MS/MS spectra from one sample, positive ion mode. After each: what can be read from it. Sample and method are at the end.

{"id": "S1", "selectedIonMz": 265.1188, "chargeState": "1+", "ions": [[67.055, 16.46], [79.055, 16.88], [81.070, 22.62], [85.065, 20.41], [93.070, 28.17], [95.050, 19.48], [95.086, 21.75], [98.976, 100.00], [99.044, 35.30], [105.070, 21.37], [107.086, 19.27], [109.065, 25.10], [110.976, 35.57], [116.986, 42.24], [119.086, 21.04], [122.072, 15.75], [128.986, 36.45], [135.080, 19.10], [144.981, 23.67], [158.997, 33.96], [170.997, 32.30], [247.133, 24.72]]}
The ion is C13H17N2O4+. A better scan would help confirm this. RT = 0.5 min

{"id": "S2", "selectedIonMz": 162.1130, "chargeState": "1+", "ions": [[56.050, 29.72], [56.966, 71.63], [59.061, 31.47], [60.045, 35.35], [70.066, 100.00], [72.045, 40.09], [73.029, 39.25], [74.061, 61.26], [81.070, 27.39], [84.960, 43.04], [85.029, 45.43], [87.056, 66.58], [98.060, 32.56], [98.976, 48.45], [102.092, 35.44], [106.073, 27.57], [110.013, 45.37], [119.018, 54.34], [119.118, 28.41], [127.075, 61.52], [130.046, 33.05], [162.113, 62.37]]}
Losses from the precursor: H2O + NH3 to 127.075, C2H4O2 to 102.092. Peaks explained: 127.075 C7H11O2+, 85.029 C4H5O2+, 74.061 C3H8NO+, 73.029 C3H5O2+, 72.045 C3H6NO+, 70.066 C4H8N+. Best ion formula, uncertain: C7H16NO3+. RT = 0.5 min

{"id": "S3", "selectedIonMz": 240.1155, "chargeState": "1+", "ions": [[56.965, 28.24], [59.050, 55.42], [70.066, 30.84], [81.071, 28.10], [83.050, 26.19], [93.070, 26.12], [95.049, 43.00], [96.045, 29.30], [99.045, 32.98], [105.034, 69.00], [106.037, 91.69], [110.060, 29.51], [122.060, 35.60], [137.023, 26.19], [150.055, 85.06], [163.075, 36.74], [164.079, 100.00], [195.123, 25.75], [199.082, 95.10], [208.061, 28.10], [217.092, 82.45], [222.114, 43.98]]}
Fragments with one fitting formula: 81.071 C6H9+, 70.066 C4H8N+, 59.050 C3H7O+. Possible markers: 70.066 (proline immonium). No confident formula. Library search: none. RT = 0.6 min

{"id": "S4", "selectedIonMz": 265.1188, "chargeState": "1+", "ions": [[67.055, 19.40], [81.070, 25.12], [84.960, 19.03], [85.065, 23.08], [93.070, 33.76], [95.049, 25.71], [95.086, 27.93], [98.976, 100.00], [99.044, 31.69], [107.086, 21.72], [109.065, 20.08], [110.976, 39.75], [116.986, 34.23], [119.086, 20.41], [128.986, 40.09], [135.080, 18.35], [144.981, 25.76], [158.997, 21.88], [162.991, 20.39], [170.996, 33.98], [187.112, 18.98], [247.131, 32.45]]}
The ion is C13H17N2O4+. A better scan would help confirm this. RT = 0.5 min

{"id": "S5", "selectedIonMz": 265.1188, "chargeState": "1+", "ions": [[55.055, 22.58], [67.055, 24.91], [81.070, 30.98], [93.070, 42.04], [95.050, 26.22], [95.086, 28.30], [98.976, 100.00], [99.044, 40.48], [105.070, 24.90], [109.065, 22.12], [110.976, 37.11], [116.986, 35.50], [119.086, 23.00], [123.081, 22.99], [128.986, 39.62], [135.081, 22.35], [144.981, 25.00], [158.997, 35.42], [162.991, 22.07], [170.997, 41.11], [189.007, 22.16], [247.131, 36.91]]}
The ion is C13H17N2O4+. A better scan would help confirm this. RT = 0.5 min

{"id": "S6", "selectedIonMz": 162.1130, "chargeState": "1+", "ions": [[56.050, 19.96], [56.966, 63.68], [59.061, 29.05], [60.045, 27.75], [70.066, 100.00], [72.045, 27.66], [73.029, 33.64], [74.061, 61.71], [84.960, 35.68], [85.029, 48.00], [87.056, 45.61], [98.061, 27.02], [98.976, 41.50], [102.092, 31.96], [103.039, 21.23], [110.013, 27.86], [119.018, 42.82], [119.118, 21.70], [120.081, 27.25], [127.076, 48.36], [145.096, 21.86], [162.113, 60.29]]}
Losses from the precursor: H2O + NH3 to 127.076, C3H9N to 103.039, C2H4O2 to 102.092. Fragment formulas: 127.076 C7H11O2+, 102.092 C5H12NO+, 85.029 C4H5O2+, 74.061 C3H8NO+, 73.029 C3H5O2+, 70.066 C4H8N+. Best ion formula, uncertain: C7H16NO3+. RT = 0.5 min

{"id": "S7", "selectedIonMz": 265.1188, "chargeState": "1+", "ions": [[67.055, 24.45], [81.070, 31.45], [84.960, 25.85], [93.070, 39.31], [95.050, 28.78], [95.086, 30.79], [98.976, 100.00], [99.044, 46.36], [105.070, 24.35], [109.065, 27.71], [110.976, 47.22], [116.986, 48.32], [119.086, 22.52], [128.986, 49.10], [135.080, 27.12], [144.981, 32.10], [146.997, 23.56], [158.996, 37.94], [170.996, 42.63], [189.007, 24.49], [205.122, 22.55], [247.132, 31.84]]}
The ion is C13H17N2O4+. A better scan would help confirm this. RT = 0.6 min

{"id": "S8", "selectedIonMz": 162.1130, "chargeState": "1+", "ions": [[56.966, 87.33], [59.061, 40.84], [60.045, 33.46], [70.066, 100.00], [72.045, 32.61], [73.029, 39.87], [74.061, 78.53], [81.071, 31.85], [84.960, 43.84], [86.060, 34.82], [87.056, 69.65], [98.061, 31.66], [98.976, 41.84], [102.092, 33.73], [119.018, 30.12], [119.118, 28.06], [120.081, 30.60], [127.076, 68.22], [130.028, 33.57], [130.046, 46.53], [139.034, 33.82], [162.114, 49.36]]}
Losses from the precursor: H2O + NH3 to 127.076, C2H4O2 to 102.092. Fragments: 127.076 C7H11O2+, 102.092 C5H12NO+, 86.060 C4H8NO+, 74.061 C3H8NO+, 73.029 C3H5O2+, 70.066 C4H8N+. Best ion formula, uncertain: C7H16NO3+. RT = 0.6 min

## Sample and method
Source given for the study: chemicals
MS platform: Q Exactive Plus
Study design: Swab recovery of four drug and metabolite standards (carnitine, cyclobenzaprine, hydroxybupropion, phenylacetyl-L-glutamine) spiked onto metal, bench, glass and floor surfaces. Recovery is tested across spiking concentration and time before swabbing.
Material: carnitine
Dose: 0.1 uM
Time: 45 min
Setting: Metal surface
Title: Swabbing Project Massive Documents data
Keywords: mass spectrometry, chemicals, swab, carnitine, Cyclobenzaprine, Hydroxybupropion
